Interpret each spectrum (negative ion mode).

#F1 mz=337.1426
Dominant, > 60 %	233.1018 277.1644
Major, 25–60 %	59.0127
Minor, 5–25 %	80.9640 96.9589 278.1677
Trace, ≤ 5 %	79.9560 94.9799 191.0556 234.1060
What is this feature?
Small ions: 59.0127 C2H3O2-. Ranked ion formulas (unconfirmed): C13H25N2O6S- 0.26.

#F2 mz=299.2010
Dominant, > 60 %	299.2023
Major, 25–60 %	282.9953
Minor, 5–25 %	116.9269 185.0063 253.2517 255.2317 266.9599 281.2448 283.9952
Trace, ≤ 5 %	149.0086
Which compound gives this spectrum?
Unassigned.

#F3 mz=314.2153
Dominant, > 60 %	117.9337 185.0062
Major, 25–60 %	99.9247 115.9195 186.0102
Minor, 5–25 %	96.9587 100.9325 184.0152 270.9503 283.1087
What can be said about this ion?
Unassigned.

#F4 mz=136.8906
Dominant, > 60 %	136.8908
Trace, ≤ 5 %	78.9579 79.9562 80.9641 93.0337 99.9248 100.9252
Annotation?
Reads as inorganic or metal-containing ion.

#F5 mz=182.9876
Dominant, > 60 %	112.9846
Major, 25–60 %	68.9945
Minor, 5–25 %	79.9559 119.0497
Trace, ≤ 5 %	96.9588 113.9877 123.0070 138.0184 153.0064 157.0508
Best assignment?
Ion formula C3HF6O2-; adduct and structure open. A better scan would help confirm this.
Peak assignments: m/z 68.9945 CF3-; m/z 112.9846 C2F3O2-

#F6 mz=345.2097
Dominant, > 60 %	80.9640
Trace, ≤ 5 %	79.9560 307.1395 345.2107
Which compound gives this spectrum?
Ion C18H33O4S-, likely [M-H]- of C18H34O4S; structure open.
Peak assignments: m/z 80.9640 HO3S-; m/z 345.2107 precursor

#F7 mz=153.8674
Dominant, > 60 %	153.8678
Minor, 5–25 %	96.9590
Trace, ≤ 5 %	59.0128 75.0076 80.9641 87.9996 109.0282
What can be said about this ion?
No annotation.

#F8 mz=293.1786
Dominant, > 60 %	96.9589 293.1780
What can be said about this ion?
Ion C14H29O4S-, likely [M-H]- of C14H30O4S; structure open. Likely class: Organic sulfuric acids and derivatives. A better scan would help confirm this.
Structure candidates for C14H30O4S [M-H]-, most likely first: sodium-tetradecyl-sulfate, CCCCC(CC)CCC(CC(C)C)OS(=O)(=O)O, p=17%; Myristyl sulfate, CCCCCCCCCCCCCCOS(=O)(=O)O, p=4%; tetradecan-3-yl hydrogen sulfate, CCCCCCCCCCCC(CC)OS(=O)(=O)O, p=3%; not listed, p=76%
Peak assignments: m/z 96.9589 HO4S-; m/z 293.1780 precursor

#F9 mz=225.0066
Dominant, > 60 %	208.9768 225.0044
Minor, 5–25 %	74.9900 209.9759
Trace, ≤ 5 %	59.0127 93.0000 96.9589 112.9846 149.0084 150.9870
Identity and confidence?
Ranked ion formulas (unconfirmed): C7H5N4O3S- 0.22.

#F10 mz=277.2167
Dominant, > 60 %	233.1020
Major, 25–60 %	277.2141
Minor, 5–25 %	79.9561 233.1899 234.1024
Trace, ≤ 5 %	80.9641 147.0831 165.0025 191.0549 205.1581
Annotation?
Ion formula C18H29O2-; adduct and structure open. Much of the strong signal is not assigned to this ion.

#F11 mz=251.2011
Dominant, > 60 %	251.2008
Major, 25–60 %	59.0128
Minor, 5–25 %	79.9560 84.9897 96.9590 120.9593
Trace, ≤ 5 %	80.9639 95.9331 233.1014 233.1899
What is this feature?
Ion formula probably C16H27O2-.

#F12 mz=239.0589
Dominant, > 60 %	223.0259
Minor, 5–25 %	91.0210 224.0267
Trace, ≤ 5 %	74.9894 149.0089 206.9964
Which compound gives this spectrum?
Ranked ion formulas (unconfirmed): C9H11N4O2S- 0.63; C8H15O6S- 0.10. Top candidate: [M-H]- of C9H12N4O2S. Under C9H11N4O2S-: fragments: 223.0259 C8H7N4O2S-, 91.0210 C3H7OS-, 74.9894 C2H3OS-.

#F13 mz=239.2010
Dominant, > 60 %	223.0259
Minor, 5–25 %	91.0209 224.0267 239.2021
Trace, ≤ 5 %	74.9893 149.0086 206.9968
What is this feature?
Ion C15H27O2-, likely [M-H]- of C15H28O2; structure open. Much of the strong signal is not assigned to this ion.

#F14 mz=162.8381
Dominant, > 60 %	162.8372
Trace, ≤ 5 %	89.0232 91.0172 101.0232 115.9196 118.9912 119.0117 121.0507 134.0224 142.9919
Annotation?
Unknown.

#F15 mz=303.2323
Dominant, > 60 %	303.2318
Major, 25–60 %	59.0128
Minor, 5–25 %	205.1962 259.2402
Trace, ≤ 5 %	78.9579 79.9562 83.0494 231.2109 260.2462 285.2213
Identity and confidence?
Tentatively the lipid FA 20:4 (C20H32O2, [M-H]-).
Peak assignments: m/z 59.0128 C2H3O2-; m/z 83.0494 C5H7O-; m/z 231.2109 C17H27-; m/z 259.2402 C19H31-; m/z 285.2213 C20H29O-; m/z 303.2318 precursor

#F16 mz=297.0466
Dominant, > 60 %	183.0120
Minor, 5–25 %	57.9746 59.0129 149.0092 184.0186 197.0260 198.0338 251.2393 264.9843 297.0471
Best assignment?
Small ions: 59.0129 C2H3O2-. Ranked ion formulas (unconfirmed): C12H14N2O3PS- 0.19.

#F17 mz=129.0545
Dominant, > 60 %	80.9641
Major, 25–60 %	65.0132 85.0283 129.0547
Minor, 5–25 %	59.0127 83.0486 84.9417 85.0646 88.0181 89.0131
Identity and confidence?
Ion formula probably C6H9O3-. Much of the strong signal is not assigned to this ion.

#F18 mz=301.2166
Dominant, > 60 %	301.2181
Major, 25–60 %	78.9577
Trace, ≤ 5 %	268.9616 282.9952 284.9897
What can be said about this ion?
Ion formula probably C17H33O2S-. This ion alone may not settle the call.

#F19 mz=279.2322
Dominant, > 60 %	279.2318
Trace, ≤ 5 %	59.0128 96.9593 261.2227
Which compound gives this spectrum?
Ion formula probably C18H31O2-. A better scan would help confirm this.

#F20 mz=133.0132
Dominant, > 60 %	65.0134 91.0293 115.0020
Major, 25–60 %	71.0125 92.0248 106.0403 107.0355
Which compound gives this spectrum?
[M-H]- of C4H6O5, probably Malic acid, O=C(O)CC(O)C(=O)O.

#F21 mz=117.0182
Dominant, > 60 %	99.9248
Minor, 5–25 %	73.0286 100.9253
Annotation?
Ion formula C4H5O4-; adduct and structure open.

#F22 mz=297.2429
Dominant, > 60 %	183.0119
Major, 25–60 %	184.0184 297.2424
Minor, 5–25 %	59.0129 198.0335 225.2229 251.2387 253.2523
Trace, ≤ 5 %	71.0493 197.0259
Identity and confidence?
Ion formula C18H33O3-; adduct and structure open.

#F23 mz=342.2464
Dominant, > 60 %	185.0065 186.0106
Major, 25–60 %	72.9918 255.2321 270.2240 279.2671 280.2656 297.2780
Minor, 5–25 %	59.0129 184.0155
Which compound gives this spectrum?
Small ions: 72.9918 C2HO3-, 59.0129 C2H3O2-.

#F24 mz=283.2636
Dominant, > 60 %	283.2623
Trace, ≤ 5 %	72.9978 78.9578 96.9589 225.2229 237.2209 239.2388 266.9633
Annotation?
Ion formula probably C18H35O2-.

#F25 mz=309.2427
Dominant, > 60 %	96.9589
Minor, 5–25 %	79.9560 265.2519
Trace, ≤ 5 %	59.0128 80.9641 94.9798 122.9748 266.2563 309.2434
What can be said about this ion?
Ion formula probably C19H33O3-.

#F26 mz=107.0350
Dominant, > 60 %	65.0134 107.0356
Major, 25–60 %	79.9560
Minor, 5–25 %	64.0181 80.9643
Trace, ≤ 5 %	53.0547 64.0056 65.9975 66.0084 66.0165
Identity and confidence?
Ion formula probably C4H3N4-. May be an in-source fragment.
Peak assignments: m/z 65.0134 C3HN2-; m/z 107.0356 precursor

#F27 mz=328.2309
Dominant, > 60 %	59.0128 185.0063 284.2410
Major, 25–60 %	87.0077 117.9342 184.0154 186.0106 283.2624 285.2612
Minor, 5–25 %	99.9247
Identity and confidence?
Mass differences fit CO2 to 284.2410. Small ions: 87.0077 C3H3O3-, 59.0128 C2H3O2-.

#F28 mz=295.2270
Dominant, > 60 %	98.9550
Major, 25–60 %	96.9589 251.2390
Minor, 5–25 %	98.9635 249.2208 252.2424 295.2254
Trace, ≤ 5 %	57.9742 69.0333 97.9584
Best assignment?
Ion formula C18H31O3-; adduct and structure open.

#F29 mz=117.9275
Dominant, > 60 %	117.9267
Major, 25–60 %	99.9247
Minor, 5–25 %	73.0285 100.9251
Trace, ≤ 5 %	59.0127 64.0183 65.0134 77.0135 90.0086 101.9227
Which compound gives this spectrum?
Reads as inorganic or metal-containing ion.

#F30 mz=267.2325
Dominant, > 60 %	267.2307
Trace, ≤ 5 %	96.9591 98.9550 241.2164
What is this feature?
Ion formula probably C17H31O2-.
Peak assignments: m/z 241.2164 C15H29O2-; m/z 267.2307 precursor

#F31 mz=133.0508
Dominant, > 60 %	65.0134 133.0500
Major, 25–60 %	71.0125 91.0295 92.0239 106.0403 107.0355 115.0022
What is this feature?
Ion C6H5N4-, likely [M-H]- of C6H6N4; structure open.
Structure candidates for C6H6N4 [M-H]-, most likely first: 1H-imidazo[4,5-b]pyridin-7-amine, Nc1ccnc2nc[nH]c12, p=4%; 2-(1H-imidazol-2-yl)-1H-imidazole, c1c[nH]c(-c2ncc[nH]2)n1, p=4%; 6-Methylpurine, Cc1ncnc2nc[nH]c12, p=4%; not listed, p=88%
Peak assignments: m/z 65.0134 C3HN2-; m/z 91.0295 C5H3N2-; m/z 92.0239 C4H2N3-; m/z 106.0403 C5H4N3-; m/z 107.0355 C4H3N4-; m/z 133.0500 precursor

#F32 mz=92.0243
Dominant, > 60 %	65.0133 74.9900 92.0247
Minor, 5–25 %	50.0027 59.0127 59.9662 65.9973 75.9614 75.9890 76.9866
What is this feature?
Ion C4H2N3-, likely [M-H]- of C4H3N3; structure open.

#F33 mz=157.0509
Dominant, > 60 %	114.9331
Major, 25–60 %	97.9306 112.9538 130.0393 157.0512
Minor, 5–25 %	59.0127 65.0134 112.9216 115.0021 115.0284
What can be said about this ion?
Ion C8H5N4-, likely [M-H]- of C8H6N4; structure open. Much of the strong signal is not assigned to this ion.

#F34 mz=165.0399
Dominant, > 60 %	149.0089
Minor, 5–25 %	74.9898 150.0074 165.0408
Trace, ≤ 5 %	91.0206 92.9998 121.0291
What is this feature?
Ranked ion formulas (unconfirmed): C6H13OS2- 0.45.

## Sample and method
Species named by the depositors: Rattus norvegicus
MS platform: Thermo Q Exactive HF-X Orbitrap
Method: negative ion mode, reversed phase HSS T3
Run details: material: Rat H9C2 cell line; chromatography: Reversed phase; ACQUITY UPLC HSS T3 (100 x 2.1mm,1.8um)
Data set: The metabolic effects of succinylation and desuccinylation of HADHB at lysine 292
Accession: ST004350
